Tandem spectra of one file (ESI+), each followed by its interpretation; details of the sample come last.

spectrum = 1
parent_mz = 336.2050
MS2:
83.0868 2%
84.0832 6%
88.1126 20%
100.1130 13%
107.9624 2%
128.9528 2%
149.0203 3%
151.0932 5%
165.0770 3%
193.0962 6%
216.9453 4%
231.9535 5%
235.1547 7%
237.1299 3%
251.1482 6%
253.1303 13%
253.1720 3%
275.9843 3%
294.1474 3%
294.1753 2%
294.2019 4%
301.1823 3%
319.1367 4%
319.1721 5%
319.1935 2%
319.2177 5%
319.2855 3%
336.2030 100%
Low-mass fragments fit 100.1130 C6H14N+, 88.1126 C5H14N+, 83.0868 C6H11+. No confident formula. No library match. Eluted at 17.2 min.

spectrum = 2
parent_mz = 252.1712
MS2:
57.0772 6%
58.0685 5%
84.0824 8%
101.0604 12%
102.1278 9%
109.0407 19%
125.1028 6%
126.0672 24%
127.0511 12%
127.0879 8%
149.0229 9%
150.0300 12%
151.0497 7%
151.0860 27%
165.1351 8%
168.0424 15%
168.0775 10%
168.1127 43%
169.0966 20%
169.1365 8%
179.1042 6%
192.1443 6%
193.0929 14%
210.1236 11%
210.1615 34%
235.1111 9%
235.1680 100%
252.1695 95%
Precursor loses C2H2O to 210.1615. Low-mass fragments fit 127.0879 C6H11N2O+, 102.1278 C6H16N+, 101.0604 C5H9O2+. Tentative formulas, best first: C13H22N3O2+ 0.09. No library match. Eluted at 18.0 min.

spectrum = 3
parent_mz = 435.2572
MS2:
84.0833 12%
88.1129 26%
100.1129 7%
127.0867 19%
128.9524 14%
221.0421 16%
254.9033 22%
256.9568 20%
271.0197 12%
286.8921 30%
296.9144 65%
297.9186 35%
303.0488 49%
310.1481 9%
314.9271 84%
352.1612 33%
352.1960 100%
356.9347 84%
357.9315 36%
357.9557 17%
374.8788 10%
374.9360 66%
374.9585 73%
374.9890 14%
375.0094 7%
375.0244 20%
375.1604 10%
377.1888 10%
Low-mass fragments fit 100.1129 C6H14N+, 88.1129 C5H14N+. No confident formula. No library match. Eluted at 17.4 min.

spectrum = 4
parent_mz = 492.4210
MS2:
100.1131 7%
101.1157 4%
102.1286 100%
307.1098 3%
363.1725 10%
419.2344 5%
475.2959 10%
Tentative formulas, best first: C34H54NO+ 0.57. Assuming C34H54NO+: fragment formulas: 102.1286 C6H16N+, 100.1131 C6H14N+. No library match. Eluted at 17.6 min.

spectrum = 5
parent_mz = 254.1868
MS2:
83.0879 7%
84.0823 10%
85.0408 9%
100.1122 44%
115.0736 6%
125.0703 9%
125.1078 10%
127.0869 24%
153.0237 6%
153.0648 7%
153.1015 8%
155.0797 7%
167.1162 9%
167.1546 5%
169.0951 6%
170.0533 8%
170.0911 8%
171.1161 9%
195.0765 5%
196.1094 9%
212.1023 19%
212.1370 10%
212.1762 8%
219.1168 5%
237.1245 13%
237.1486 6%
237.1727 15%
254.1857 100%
Precursor loses C2H2O to 212.1762. Low-mass fragments fit 167.1546 C10H19N2+, 125.1078 C7H13N2+, 100.1122 C6H14N+, 85.0408 C3H5N2O+. No confident formula. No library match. Eluted at 17.9 min.

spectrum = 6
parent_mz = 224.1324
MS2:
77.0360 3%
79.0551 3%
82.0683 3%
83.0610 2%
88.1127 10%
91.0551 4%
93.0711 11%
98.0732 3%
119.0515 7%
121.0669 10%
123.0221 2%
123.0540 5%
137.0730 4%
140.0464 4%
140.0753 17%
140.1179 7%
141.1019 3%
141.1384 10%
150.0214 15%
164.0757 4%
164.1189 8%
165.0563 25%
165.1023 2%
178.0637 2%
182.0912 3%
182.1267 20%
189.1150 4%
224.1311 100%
Low-mass fragments fit 88.1127 C5H14N+. No confident formula. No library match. Eluted at 17.9 min.

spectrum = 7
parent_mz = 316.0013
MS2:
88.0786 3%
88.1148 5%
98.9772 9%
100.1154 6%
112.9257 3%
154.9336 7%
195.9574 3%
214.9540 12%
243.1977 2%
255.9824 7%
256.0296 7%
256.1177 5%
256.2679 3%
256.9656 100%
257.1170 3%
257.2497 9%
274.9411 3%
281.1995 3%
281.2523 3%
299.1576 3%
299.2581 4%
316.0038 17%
Reads as inorganic or metal-containing ion. Eluted at 18.6 min.

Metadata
Source: Homo sapiens
Method: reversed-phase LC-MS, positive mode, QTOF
Treatment: rest
Material: plasma
Clinical group: scleroderma with PAH
Project: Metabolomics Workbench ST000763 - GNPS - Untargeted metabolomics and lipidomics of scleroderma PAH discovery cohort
